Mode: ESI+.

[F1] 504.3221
Intense: 375.1707 [C21H28O4P+],431.2334 [C25H36O4P+ loss of C4H11N]
Moderate: 487.2954 [C29H44O4P+ loss of NH3]
Faint: 290.2685,319.1074 [C17H20O4P+]
Annotation?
Best ion formula, uncertain: C29H47NO4P+. RT = 6.2 min.
Possible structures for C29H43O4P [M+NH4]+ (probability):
- 0.47 CC(C)(C)c1cc2c(c(C(C)(C)C)c1)OP(=O)(O)Oc1c(cc(C(C)(C)C)cc1C(C)(C)C)C2
- 0.53 other

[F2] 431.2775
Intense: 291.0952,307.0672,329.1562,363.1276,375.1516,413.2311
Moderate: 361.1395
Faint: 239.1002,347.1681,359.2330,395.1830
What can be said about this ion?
The ion is C26H39O5+. This scan alone may not settle the call. Some main peaks are unassigned, so the spectrum may be mixed. RT = 6.8 min

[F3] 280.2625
Intense: 245.2258 [C18H29+ loss of H2O + NH3],263.2363 [C18H31O+ loss of NH3],280.2625 [C18H34NO+ precursor]
Moderate: 95.0850 [C7H11+],109.1008 [C8H13+],114.0910 [C6H12NO+],121.1007 [C9H13+],123.1165 [C9H15+],133.1008 [C10H13+],135.1165 [C10H15+],147.1166 [C11H15+],149.1320 [C11H17+],161.1322,165.1635 [C12H21+]
What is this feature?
C18H34NO+; most likely C18H33NO as [M+H]+. No structure assigned. Likely class: Fatty Acyls. RT = 6.5 min

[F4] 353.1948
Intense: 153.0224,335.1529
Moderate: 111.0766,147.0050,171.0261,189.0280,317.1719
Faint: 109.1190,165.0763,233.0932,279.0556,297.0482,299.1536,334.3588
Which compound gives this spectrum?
The ion is C19H29O6+. This scan alone may not settle the call. Some main peaks are unassigned, so the spectrum may be mixed. RT = 6.2 min

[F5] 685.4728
Intense: 196.1328 [C11H18NO2+],210.1483 [C12H20NO2+],228.1588 [C12H22NO3+]
Moderate: 214.1434 [C11H20NO3+],328.2111 [C17H30NO5+],441.2946 [C23H41N2O6+],541.3474 [C28H49N2O8+],555.3627 [C29H51N2O8+]
Faint: 100.1115 [C6H14N+],200.1640 [C11H22NO2+],314.1954 [C16H28NO5+],428.2634,455.3103 [C24H43N2O6+],668.4466 [C35H62N3O9+ loss of NH3]
Annotation?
C35H65N4O9+; most likely C35H61N3O9 as [M+NH4]+. No structure assigned. Likely class: Peptidomimetics. RT = 6.7 min.
Possible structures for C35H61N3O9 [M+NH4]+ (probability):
- 0.10 Enniatin A1, CCC(C)C1C(=O)OC(C(C)C)C(=O)N(C)C(C(C)CC)C(=O)OC(C(C)C)C(=O)N(C)C(C(C)C)C(=O)OC(C(C)C)C(=O)N1C
- 0.03 CCC(C)C1C(=O)OC(C(C)C)C(=O)N(C)C(CC(C)C)C(=O)OC(C(C)C)C(=O)N(C)C(C(C)C)C(=O)OC(C(C)C)C(=O)N1C
- 0.87 other

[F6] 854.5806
Intense: 133.0856 [C6H13O3+],247.2051 [C17H27O+],291.2311 [C19H31O2+]
Moderate: 121.0643 [C8H9O+],131.0699 [C6H11O3+],147.0800 [C10H11O+],165.0905 [C10H13O2+],177.1117 [C8H17O4+]
Faint: 149.0957 [C10H13O+],163.1115 [C11H15O+],175.0959 [C8H15O4+],209.1168 [C12H17O3+],273.2203 [C19H29O+],289.2521 [C20H33O+]
What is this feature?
Tentatively CCCCCCCCCc1ccc(OCCOCCOCCOCCOCCOCCOCCOCCOCCOCCOCCOCCOCCOCCO)cc1 or a related isomer (C43H80O15, [M+NH4]+). Likely class: Phenol ethers. RT = 6.3 min.
Possible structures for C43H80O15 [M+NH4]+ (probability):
- 0.23 CCCCCCCCCc1ccc(OCCOCCOCCOCCOCCOCCOCCOCCOCCOCCOCCOCCOCCOCCO)cc1
- 0.04 CCC(C)CCC(CC)c1ccc(OCCOCCOCCOCCOCCOCCOCCOCCOCCOCCOCCOCCOCCOCCO)cc1
- 0.03 CCCCCCC(C)(C)c1ccc(OCCOCCOCCOCCOCCOCCOCCOCCOCCOCCOCCOCCOCCOCCO)cc1
- 0.70 other

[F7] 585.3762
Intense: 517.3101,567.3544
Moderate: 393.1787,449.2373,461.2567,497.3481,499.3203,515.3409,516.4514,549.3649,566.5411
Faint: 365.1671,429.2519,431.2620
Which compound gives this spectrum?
The ion is C35H53O7+. This scan alone may not settle the call. Some main peaks are unassigned, so the spectrum may be mixed. RT = 6.6 min

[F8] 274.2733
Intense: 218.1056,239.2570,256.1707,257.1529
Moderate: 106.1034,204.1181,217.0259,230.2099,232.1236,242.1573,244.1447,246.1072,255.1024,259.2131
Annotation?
Best ion formula, uncertain: C16H36NO2+. Some main peaks are unassigned, so the spectrum may be mixed. RT = 6.3 min

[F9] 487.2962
Intense: 375.1710 [C21H28O4P+]
Moderate: 319.1087 [C17H20O4P+],431.2338 [C25H36O4P+ loss of C4H8]
What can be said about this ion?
[M+H]+ of C29H43O4P; best candidate, uncertain: CC(C)(C)c1cc2c(c(C(C)(C)C)c1)OP(=O)(O)Oc1c(cc(C(C)(C)C)cc1C(C)(C)C)C2. Likely class: Organic phosphoric acids and derivatives. RT = 6.3 min.
Possible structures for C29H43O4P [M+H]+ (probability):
- 0.54 CC(C)(C)c1cc2c(c(C(C)(C)C)c1)OP(=O)(O)Oc1c(cc(C(C)(C)C)cc1C(C)(C)C)C2
- 0.04 CC(C)(C)c1ccc2c(C(C)(C)C)c1Cc1c(C(C)(C)C)ccc(c1C(C)(C)C)OP(=O)(O)O2
- 0.04 COP1(=O)Oc2c(cc(C(C)(C)C)cc2C(C)(C)C)-c2cc(C(C)(C)C)cc(C(C)(C)C)c2O1
- 0.04 CC(C)(C)c1cc2c(c(C(C)(C)C)c1)Cc1c(cc(C(C)(C)C)cc1C(C)(C)C)OP(=O)(O)O2
- 0.34 other

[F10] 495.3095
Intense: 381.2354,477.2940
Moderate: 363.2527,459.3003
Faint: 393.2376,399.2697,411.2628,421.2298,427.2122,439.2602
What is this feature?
Best ion formula, uncertain: C31H43O5+. Another ion of the same compound would help confirm this. RT = 6.3 min

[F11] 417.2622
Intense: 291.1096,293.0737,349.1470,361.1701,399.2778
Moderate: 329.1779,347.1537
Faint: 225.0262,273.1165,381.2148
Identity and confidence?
The ion is C25H37O5+. This scan alone may not settle the call. Some main peaks are unassigned, so the spectrum may be mixed. RT = 6.4 min

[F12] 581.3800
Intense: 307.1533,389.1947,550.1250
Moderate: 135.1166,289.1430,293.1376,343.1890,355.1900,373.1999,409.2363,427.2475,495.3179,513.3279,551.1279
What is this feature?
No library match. Formula: undetermined. Fragments with one fitting formula: 135.1166 C10H15+. RT = 6.5 min

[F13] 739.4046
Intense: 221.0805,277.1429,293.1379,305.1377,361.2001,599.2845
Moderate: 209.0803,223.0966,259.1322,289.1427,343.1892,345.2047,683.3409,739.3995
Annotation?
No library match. Candidate ion formulas, none certain: C42H59O11+ 0.57. The first would be C42H58O11 as [M+H]+. Under C42H59O11+: assigned ions: 683.3409 C38H51O11+, 599.2845 C33H43O10+, 361.2001 C21H29O5+, 345.2047 C21H29O4+, 343.1892 C21H27O4+, 305.1377 C17H21O5+, 293.1379 C16H21O5+, 289.1427 C17H21O4+, 277.1429 C16H21O4+, 259.1322 C16H19O3+, 223.0966 C12H15O4+, 221.0805 C12H13O4+, 209.0803 C11H13O4+. Losses from the precursor: C4H8 to 683.3409. RT = 6.2 min

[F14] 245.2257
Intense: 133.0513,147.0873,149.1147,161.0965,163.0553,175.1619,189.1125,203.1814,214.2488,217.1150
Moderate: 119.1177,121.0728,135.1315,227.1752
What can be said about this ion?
The ion is C18H29+. This scan alone may not settle the call. Some main peaks are unassigned, so the spectrum may be mixed. RT = 6.2 min

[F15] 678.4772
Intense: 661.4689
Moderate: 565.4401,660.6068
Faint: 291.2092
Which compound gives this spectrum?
The ion is C35H68NO11+. This scan alone may not settle the call. Some main peaks are unassigned, so the spectrum may be mixed. RT = 6.5 min

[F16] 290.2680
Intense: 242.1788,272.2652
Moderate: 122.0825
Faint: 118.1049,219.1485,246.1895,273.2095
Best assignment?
Best ion formula, uncertain: C16H36NO3+. Some main peaks are unassigned, so the spectrum may be mixed. RT = 6.2 min

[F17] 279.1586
Intense: 95.0850 [C7H11+],109.1008 [C8H13+],121.1007 [C9H13+],123.1164 [C9H15+],141.1270 [C9H17O+],149.0229 [C8H5O3+],261.2206
Moderate: 133.1008 [C10H13+],135.1165 [C10H15+],137.1321 [C10H17+],153.1269 [C10H17O+],219.2097,233.2260,243.2099
Which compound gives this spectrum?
C16H23O4+; most likely C16H22O4 as [M+H]+. No structure assigned. RT = 6.2 min

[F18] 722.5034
Intense: 133.0856 [C6H13O3+],247.2051 [C17H27O+],291.2311 [C19H31O2+]
Moderate: 121.0644 [C8H9O+],131.0699 [C6H11O3+],147.0801 [C10H11O+],165.0906 [C10H13O2+],177.1117 [C8H17O4+],273.2205 [C19H29O+]
Faint: 149.0958 [C10H13O+],163.1115 [C11H15O+],175.0963 [C8H15O4+],191.1062 [C12H15O2+],209.1169 [C12H17O3+]
Best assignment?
Tentatively CCCCCCCCCc1ccc(OCCOCCOCCOCCOCCOCCOCCOCCOCCOCCOCCO)cc1 or a related isomer (C37H68O12, [M+NH4]+). Likely class: Phenol ethers. RT = 6.5 min.
Possible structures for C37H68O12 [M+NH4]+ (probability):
- 0.39 CCCCCCCCCc1ccc(OCCOCCOCCOCCOCCOCCOCCOCCOCCOCCOCCO)cc1
- 0.05 CCCCCCC(C)(C)c1ccc(OCCOCCOCCOCCOCCOCCOCCOCCOCCOCCOCCO)cc1
- 0.05 CCC(C)CCC(CC)c1ccc(OCCOCCOCCOCCOCCOCCOCCOCCOCCOCCOCCO)cc1
- 0.04 CCCCCC(C)(CC)c1ccc(OCCOCCOCCOCCOCCOCCOCCOCCOCCOCCOCCO)cc1
- 0.47 other

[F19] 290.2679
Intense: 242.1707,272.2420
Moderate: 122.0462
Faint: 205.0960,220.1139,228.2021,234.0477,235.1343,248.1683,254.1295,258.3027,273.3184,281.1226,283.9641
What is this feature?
Best ion formula, uncertain: C16H36NO3+. This scan alone may not settle the call. Some main peaks are unassigned, so the spectrum may be mixed. RT = 6.7 min

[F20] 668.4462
Intense: 196.1327 [C11H18NO2+],210.1482 [C12H20NO2+],228.1587 [C12H22NO3+]
Moderate: 100.1115 [C6H14N+],200.1639 [C11H22NO2+],214.1433 [C11H20NO3+],314.1954 [C16H28NO5+],328.2109 [C17H30NO5+],441.2941 [C23H41N2O6+],541.3471 [C28H49N2O8+]
Faint: 186.1484 [C10H20NO2+],428.2625 [C22H38NO7+],455.3099 [C24H43N2O6+],555.3636
Annotation?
Tentatively CCC(C)C1C(=O)OC(C(C)C)C(=O)N(C)C(CC(C)C)C(=O)OC(C(C)C)C(=O)N(C)C(C(C)C)C(=O)OC(C(C)C)C(=O)N1C or a related isomer (C35H61N3O9, [M+H]+). Likely class: Peptidomimetics. RT = 6.8 min.
Possible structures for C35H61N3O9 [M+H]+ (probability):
- 0.30 Enniatin A1, CCC(C)C1C(=O)OC(C(C)C)C(=O)N(C)C(C(C)CC)C(=O)OC(C(C)C)C(=O)N(C)C(C(C)C)C(=O)OC(C(C)C)C(=O)N1C
- 0.07 CCC(C)C1C(=O)OC(C(C)C)C(=O)N(C)C(CC(C)C)C(=O)OC(C(C)C)C(=O)N(C)C(C(C)C)C(=O)OC(C(C)C)C(=O)N1C
- 0.04 Enniatin E, CCC(C)C1C(=O)OC(C(C)C)C(=O)N(C)C(C(C)C)C(=O)OC(C(C)C)C(=O)N(C)C(CC(C)C)C(=O)OC(C(C)C)C(=O)N1C
- 0.03 CCC(C)C1C(=O)OC(C(C)C)C(=O)N(C)C(C(C)C)C(=O)OC(C(C)C)C(=O)N(C)C(C(C)C)C(=O)OC(CC(C)C)C(=O)N1C
- 0.56 other

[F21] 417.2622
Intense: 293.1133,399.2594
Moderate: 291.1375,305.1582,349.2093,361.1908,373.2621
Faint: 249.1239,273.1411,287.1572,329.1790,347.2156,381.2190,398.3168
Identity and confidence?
Best ion formula, uncertain: C25H37O5+. This scan alone may not settle the call. Some main peaks are unassigned, so the spectrum may be mixed. RT = 6.7 min

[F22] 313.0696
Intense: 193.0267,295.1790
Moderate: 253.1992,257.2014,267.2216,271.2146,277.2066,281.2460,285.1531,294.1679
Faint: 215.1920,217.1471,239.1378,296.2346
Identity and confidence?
Best ion formula, uncertain: C17H13O6+. Some main peaks are unassigned, so the spectrum may be mixed. RT = 6.4 min

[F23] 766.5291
Intense: 133.0857 [C6H13O3+],247.2053 [C17H27O+],291.2313 [C19H31O2+]
Moderate: 121.0645 [C8H9O+],131.0700 [C6H11O3+],147.0802 [C10H11O+],149.0957 [C10H13O+],165.0907 [C10H13O2+],177.1118 [C8H17O4+],273.2208 [C19H29O+]
Faint: 175.0963 [C8H15O4+],191.1061 [C12H15O2+],193.1220 [C12H17O2+],209.1170 [C12H17O3+]
Annotation?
Tentatively CCCCCCCCCc1ccc(OCCOCCOCCOCCOCCOCCOCCOCCOCCOCCOCCOCCO)cc1 or a related isomer (C39H72O13, [M+NH4]+). Likely class: Phenol ethers. RT = 6.4 min.
Possible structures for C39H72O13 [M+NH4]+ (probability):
- 0.36 CCCCCCCCCc1ccc(OCCOCCOCCOCCOCCOCCOCCOCCOCCOCCOCCOCCO)cc1
- 0.04 CCC(C)CCC(CC)c1ccc(OCCOCCOCCOCCOCCOCCOCCOCCOCCOCCOCCOCCO)cc1
- 0.03 CCCCCCC(C)(C)c1ccc(OCCOCCOCCOCCOCCOCCOCCOCCOCCOCCOCCOCCO)cc1
- 0.57 other

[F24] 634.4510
Intense: 133.0857 [C6H13O3+],247.2052 [C17H27O+],291.2312 [C19H31O2+]
Moderate: 121.0644 [C8H9O+],147.0801 [C10H11O+],165.0907 [C10H13O2+],177.1117 [C8H17O4+],209.1167 [C12H17O3+]
Faint: 131.0700 [C6H11O3+],149.0957 [C10H13O+],163.1116 [C11H15O+],273.2210 [C19H29O+],290.2685 [C16H36NO3+],335.2574 [C21H35O3+]
What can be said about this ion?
[M+NH4]+ of C33H60O10; best candidate, uncertain: Nonoxynol-9, CCCCCCCCCc1ccc(OCCOCCOCCOCCOCCOCCOCCOCCOCCO)cc1. Likely class: Phenol ethers. RT = 6.6 min.
Possible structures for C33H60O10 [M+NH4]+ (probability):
- 0.52 Nonoxynol-9, CCCCCCCCCc1ccc(OCCOCCOCCOCCOCCOCCOCCOCCOCCO)cc1
- 0.07 CCC(C)CCC(CC)c1ccc(OCCOCCOCCOCCOCCOCCOCCOCCOCCO)cc1
- 0.06 CCC(C)CC(C)(CC)c1ccc(OCCOCCOCCOCCOCCOCCOCCOCCOCCO)cc1
- 0.05 CCCCCCC(C)(C)c1ccc(OCCOCCOCCOCCOCCOCCOCCOCCOCCO)cc1
- 0.30 other

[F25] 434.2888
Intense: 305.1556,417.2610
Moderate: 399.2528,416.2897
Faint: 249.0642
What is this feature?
Best ion formula, uncertain: C25H40NO5+. Some main peaks are unassigned, so the spectrum may be mixed. RT = 6.8 min

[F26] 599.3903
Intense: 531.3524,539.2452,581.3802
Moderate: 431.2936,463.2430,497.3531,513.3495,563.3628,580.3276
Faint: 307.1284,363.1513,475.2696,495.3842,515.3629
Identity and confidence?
Best ion formula, uncertain: C36H55O7+. This scan alone may not settle the call. Some main peaks are unassigned, so the spectrum may be mixed. RT = 6.7 min

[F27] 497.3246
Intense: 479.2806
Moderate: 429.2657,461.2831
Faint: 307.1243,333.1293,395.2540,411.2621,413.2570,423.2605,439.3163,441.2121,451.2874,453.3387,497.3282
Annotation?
Best ion formula, uncertain: C31H45O5+. This scan alone may not settle the call. Some main peaks are unassigned, so the spectrum may be mixed. RT = 6.6 min

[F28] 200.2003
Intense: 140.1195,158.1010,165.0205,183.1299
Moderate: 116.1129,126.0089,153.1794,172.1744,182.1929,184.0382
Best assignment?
The ion is C12H26NO+. Some main peaks are unassigned, so the spectrum may be mixed. RT = 6.4 min

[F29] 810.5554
Intense: 133.0855 [C6H13O3+],247.2049 [C17H27O+],291.2310 [C19H31O2+]
Moderate: 121.0643 [C8H9O+],131.0698 [C6H11O3+],147.0800 [C10H11O+],165.0906 [C10H13O2+],177.1116 [C8H17O4+]
Faint: 149.0956 [C10H13O+],175.0962 [C8H15O4+],191.1059 [C12H15O2+],193.1216 [C12H17O2+],209.1164 [C12H17O3+],273.2203 [C19H29O+]
What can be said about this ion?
Tentatively CCCCCCCCCc1ccc(OCCOCCOCCOCCOCCOCCOCCOCCOCCOCCOCCOCCOCCO)cc1 or a related isomer (C41H76O14, [M+NH4]+). RT = 6.4 min.
Possible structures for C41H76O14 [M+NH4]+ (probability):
- 0.38 CCCCCCCCCc1ccc(OCCOCCOCCOCCOCCOCCOCCOCCOCCOCCOCCOCCOCCO)cc1
- 0.06 CCC(C)CCC(CC)c1ccc(OCCOCCOCCOCCOCCOCCOCCOCCOCCOCCOCCOCCOCCO)cc1
- 0.05 CCCCCCC(C)(C)c1ccc(OCCOCCOCCOCCOCCOCCOCCOCCOCCOCCOCCOCCOCCO)cc1
- 0.04 CCCCCC(C)(CC)c1ccc(OCCOCCOCCOCCOCCOCCOCCOCCOCCOCCOCCOCCOCCO)cc1
- 0.47 other

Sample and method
Source given for the study: soil microbial community
Mass spectrometer: LTQ Orbitrap Velos Pro
This injection: method: LC-MS/MS positive mode, reversed-phase lipidomics; treatment: rewetting with water to 19% gravimetric water; time: 30 min after wet-up; material: arid grassland soil
Dataset: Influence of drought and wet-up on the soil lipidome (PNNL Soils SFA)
